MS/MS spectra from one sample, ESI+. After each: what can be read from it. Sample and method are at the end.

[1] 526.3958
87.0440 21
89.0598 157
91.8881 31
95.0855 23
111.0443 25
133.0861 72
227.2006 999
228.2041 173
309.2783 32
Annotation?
Tentatively CCCCCCCCCCCC(=O)OCCOCCOCCOCCOCCOCCOCCO or a related isomer (C26H52O9, [M+NH4]+). RT = 5.8 min.
Peak assignments: 227.2006 C14H27O2+ | 133.0861 C6H13O3+ | 89.0598 C4H9O2+
Chance of each structure for C26H52O9 [M+NH4]+: CCCCCCCCCCCC(=O)OCCOCCOCCOCCOCCOCCOCCO (0.67) | none of these (0.33)

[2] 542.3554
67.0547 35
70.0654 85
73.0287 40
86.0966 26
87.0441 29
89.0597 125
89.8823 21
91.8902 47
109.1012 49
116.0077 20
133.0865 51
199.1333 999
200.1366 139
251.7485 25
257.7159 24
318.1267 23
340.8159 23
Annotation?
C25H52NO11+; most likely C25H48O11 as [M+NH4]+. No structure assigned. RT = 3.8 min.
Peak assignments: 199.1333 C11H19O3+ | 133.0865 C6H13O3+ | 109.1012 C8H13+ | 89.0597 C4H9O2+

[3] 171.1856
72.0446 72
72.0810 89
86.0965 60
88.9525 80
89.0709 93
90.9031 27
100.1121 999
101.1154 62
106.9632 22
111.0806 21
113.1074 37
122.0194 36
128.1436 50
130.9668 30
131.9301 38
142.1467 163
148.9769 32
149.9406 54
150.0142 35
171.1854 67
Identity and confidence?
C10H23N2+; most likely C10H22N2 as [M+H]+. No structure assigned. RT = 5.3 min.
Peak assignments: 171.1854 C10H23N2+ precursor | 128.1436 C8H18N+ | 100.1121 C6H14N+ | 86.0965 C5H12N+ | 72.0810 C4H10N+
Chance of each structure for C10H22N2 [M+H]+: N,N,N',N'-tetraethylethene-1,2-diamine, CCN(C=CN(CC)CC)CC (0.17) | none of these (0.83)

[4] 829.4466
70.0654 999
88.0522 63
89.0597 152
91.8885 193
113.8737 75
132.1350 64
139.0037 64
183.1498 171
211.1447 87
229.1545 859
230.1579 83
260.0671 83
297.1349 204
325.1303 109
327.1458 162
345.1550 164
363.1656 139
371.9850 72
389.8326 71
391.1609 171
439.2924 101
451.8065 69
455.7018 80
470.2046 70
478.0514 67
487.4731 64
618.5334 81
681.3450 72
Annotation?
Low-mass fragments fit 89.0597 C4H9O2+, 70.0654 C4H8N+. Possible markers: 89.0597 (polyethylene glycol unit), 70.0654 (proline immonium). Formula: undetermined. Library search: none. RT = 3.7 min

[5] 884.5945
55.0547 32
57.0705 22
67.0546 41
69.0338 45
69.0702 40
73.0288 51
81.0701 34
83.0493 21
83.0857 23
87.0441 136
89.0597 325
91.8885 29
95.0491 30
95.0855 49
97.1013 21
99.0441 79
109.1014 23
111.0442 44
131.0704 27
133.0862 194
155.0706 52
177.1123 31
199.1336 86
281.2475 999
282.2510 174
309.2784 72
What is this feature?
Low-mass fragments fit 155.0706 C8H11O3+, 133.0862 C6H13O3+, 99.0441 C5H7O2+, 89.0597 C4H9O2+, 87.0441 C4H7O2+, 73.0288 C3H5O2+. Possible markers: 133.0862 (polyethylene glycol unit), 89.0597 (polyethylene glycol unit). Formula: undetermined. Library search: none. RT = 6.3 min

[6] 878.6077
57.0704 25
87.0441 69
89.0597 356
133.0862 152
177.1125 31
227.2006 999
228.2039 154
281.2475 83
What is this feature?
[M+NH4]+ of C42H84O17; probably CCCCCCCCCCCC(=O)OCCOCCOCCOCCOCCOCCOCCOCCOCCOCCOCCOCCOCCOCCOCCO or a near isomer. Class: Fatty Acyls. RT = 5.6 min.
Peak assignments: 281.2475 C18H33O2+ | 227.2006 C14H27O2+ | 133.0862 C6H13O3+ | 89.0597 C4H9O2+ | 87.0441 C4H7O2+
Chance of each structure for C42H84O17 [M+NH4]+: CCCCCCCCCCCC(=O)OCCOCCOCCOCCOCCOCCOCCOCCOCCOCCOCCOCCOCCOCCOCCO (0.74) | none of these (0.26)

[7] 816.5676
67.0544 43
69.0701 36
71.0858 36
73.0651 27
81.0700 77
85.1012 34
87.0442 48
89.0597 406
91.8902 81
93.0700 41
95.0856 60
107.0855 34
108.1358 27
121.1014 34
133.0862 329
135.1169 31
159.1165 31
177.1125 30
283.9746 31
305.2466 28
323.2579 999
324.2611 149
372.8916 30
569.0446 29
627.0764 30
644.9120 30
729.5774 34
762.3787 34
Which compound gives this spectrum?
Best ion formula, uncertain: C40H82NO15+. This spectrum alone may not be enough to confirm it. RT = 4.5 min.
Peak assignments: 323.2579 C20H35O3+ | 133.0862 C6H13O3+ | 95.0856 C7H11+ | 93.0700 C7H9+ | 89.0597 C4H9O2+ | 87.0442 C4H7O2+ | 81.0700 C6H9+ | 67.0544 C5H7+
Chance of each structure for C40H78O15 [M+NH4]+: CCCCCCCC(=O)OCCOCCOCCOCCOCCOCCOCCOCCOCCOCCOCCOCCOC(=O)CCCCCCC (0.23) | CCCCCCCCCC(=O)OCCOCCOCCOCCOCCOCCOCCOCCOCCOCCOCCOCCOC(=O)CCCCC (0.06) | CCCCC(CC)C(=O)OCCOCCOCCOCCOCCOCCOCCOCCOCCOCCOCCOCCOC(=O)C(CC)CCCC (0.06) | CCCCCCCC(=O)OCCOCCOCCOCCOCCOCCOCCOCCOCCOCCOCCOCCOC(=O)C(CC)CCCC (0.05) | none of these (0.60)

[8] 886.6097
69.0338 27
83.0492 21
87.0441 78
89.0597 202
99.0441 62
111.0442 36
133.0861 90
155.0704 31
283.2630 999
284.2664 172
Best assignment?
Low-mass fragments fit 133.0861 C6H13O3+, 99.0441 C5H7O2+, 89.0597 C4H9O2+, 87.0441 C4H7O2+. Possible markers: 89.0597 (polyethylene glycol unit). Formula: undetermined. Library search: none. RT = 6.7 min

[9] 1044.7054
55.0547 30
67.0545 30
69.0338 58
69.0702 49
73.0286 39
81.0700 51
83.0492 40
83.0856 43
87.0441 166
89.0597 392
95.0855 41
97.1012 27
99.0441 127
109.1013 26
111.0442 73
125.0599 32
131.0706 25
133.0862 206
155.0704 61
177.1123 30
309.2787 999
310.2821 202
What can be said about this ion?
Best ion formula, uncertain: C52H102NO19+. RT = 6.7 min.
Peak assignments: 309.2787 C20H37O2+ | 155.0704 C8H11O3+ | 133.0862 C6H13O3+ | 111.0442 C6H7O2+ | 99.0441 C5H7O2+ | 95.0855 C7H11+ | 89.0597 C4H9O2+ | 87.0441 C4H7O2+ | 83.0856 C6H11+ | 81.0700 C6H9+ | 69.0702 C5H9+ | 69.0338 C4H5O+

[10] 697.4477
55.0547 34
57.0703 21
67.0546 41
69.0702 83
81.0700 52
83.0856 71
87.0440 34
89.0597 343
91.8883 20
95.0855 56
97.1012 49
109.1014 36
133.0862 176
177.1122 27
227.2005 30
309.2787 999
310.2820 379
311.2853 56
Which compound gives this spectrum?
Low-mass fragments fit 133.0862 C6H13O3+, 95.0855 C7H11+, 89.0597 C4H9O2+, 83.0856 C6H11+, 81.0700 C6H9+, 69.0702 C5H9+. Possible markers: 133.0862 (polyethylene glycol unit), 89.0597 (polyethylene glycol unit). Formula: undetermined. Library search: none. RT = 6.9 min

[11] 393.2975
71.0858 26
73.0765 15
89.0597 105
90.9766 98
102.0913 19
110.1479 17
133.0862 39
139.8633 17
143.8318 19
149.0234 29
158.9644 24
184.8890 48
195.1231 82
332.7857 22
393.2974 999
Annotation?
Best ion formula, uncertain: C22H42NaO4+. This spectrum alone may not be enough to confirm it. RT = 7.1 min

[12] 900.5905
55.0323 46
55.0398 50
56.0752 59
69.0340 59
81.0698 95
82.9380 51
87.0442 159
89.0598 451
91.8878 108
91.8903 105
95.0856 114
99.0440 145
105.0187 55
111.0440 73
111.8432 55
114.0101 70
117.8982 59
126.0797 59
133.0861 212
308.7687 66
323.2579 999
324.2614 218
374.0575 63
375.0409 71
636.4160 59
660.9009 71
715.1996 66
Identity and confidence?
Low-mass fragments fit 133.0861 C6H13O3+, 111.0440 C6H7O2+, 105.0187 C3H5O4+, 99.0440 C5H7O2+, 95.0856 C7H11+, 89.0598 C4H9O2+, 87.0442 C4H7O2+, 81.0698 C6H9+, 69.0340 C4H5O+. Possible markers: 133.0861 (polyethylene glycol unit), 89.0598 (polyethylene glycol unit). Formula: undetermined. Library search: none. RT = 4.5 min

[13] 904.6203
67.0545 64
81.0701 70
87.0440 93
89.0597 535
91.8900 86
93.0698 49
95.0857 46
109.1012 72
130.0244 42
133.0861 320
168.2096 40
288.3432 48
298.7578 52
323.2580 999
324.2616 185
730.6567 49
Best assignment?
Low-mass fragments fit 133.0861 C6H13O3+, 109.1012 C8H13+, 89.0597 C4H9O2+, 87.0440 C4H7O2+, 81.0701 C6H9+, 67.0545 C5H7+. Possible markers: 133.0861 (polyethylene glycol unit), 89.0597 (polyethylene glycol unit). Formula: undetermined. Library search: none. RT = 4.6 min

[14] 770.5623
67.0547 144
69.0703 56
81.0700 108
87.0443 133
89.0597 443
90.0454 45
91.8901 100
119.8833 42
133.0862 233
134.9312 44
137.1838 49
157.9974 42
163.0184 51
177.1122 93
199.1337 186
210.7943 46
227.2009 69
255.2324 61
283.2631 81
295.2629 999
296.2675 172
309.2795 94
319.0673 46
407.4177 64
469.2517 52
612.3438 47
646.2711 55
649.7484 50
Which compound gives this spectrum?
Low-mass fragments fit 133.0862 C6H13O3+, 89.0597 C4H9O2+, 87.0443 C4H7O2+, 81.0700 C6H9+, 69.0703 C5H9+, 67.0547 C5H7+. Possible markers: 133.0862 (polyethylene glycol unit), 89.0597 (polyethylene glycol unit). Formula: undetermined. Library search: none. RT = 6.6 min

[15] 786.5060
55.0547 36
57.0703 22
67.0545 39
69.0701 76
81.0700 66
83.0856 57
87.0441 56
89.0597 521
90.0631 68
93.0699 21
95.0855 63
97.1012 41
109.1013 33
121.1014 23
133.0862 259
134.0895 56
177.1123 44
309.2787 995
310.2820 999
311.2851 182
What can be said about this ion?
Low-mass fragments fit 133.0862 C6H13O3+, 95.0855 C7H11+, 89.0597 C4H9O2+, 87.0441 C4H7O2+, 83.0856 C6H11+, 81.0700 C6H9+, 69.0701 C5H9+. Possible markers: 133.0862 (polyethylene glycol unit), 89.0597 (polyethylene glycol unit). Formula: undetermined. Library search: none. RT = 6.9 min

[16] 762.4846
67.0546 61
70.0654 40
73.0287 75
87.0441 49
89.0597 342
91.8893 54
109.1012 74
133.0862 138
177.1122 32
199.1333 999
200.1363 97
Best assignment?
Best ion formula, uncertain: C35H72NO16+. RT = 3.8 min.
Peak assignments: 199.1333 C11H19O3+ | 133.0862 C6H13O3+ | 109.1012 C8H13+ | 89.0597 C4H9O2+ | 87.0441 C4H7O2+ | 73.0287 C3H5O2+ | 67.0546 C5H7+

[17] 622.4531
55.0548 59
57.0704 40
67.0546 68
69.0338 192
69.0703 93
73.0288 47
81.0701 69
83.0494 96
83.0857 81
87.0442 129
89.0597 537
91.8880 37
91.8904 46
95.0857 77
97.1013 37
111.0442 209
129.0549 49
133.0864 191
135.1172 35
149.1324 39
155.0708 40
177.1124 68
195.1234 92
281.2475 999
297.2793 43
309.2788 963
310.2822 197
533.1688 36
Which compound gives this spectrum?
Ranked ion formulas (unconfirmed): C32H64NO10+ 0.78. If right, neutral C32H60O10, [M+NH4]+. Assuming C32H64NO10+: fragment formulas: 309.2788 C20H37O2+, 297.2793 C19H37O2+, 281.2475 C18H33O2+, 195.1234 C8H19O5+, 177.1124 C8H17O4+, 133.0864 C6H13O3+, 129.0549 C6H9O3+, 111.0442 C6H7O2+, 95.0857 C7H11+, 89.0597 C4H9O2+, 87.0442 C4H7O2+, 83.0857 C6H11+, 83.0494 C5H7O+, 81.0701 C6H9+, 73.0288 C3H5O2+, 69.0703 C5H9+, 69.0338 C4H5O+, 67.0546 C5H7+, 57.0704 C4H9+, 55.0548 C4H7+. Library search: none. RT = 6.4 min

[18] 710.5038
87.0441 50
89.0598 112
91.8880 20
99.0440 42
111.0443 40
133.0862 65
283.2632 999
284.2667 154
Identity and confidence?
Low-mass fragments fit 133.0862 C6H13O3+, 89.0598 C4H9O2+. Ranked ion formulas (unconfirmed): C40H74NO5P2+ 0.12; C36H72NO12+ 0.10. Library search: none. RT = 6.8 min

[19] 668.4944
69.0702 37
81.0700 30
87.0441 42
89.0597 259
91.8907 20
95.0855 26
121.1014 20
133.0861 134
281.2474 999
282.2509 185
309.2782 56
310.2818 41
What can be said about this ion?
C34H70NO11+; most likely C34H66O11 as [M+NH4]+. No structure assigned. RT = 6.4 min.
Peak assignments: 309.2782 C20H37O2+ | 281.2474 C18H33O2+ | 133.0861 C6H13O3+ | 89.0597 C4H9O2+ | 87.0441 C4H7O2+
Chance of each structure for C34H66O11 [M+NH4]+: CCCCCCC=CCCCCCCCC(=O)OCCOCCOCCOCCOCCOCCOCCOCCOCCO (in silico) (0.20) | none of these (0.80)

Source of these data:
Organism or sample type: Lactobacillus gasseri
Instrument: Q Exactive
Preparation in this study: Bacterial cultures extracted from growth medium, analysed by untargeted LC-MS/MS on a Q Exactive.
Time: 0 h
Material: bacterial culture
Strain: G000014425 | Lactobacillus gasseri ATCC 33323 = JCM 1131
Treatment: no bile acids (control)
Study: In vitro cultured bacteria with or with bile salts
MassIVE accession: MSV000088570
